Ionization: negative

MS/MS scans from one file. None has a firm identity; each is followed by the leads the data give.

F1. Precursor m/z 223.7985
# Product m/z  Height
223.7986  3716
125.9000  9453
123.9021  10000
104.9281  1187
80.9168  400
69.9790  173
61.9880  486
Likely inorganic or metal-containing ion.

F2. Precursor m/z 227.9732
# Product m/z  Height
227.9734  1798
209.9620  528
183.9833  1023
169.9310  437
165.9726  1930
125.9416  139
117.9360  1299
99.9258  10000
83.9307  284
Likely inorganic or metal-containing ion.

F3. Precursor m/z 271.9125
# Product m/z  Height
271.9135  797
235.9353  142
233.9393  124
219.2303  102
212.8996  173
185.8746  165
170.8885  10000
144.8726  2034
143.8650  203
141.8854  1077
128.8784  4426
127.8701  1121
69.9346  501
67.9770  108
Likely inorganic or metal-containing ion.
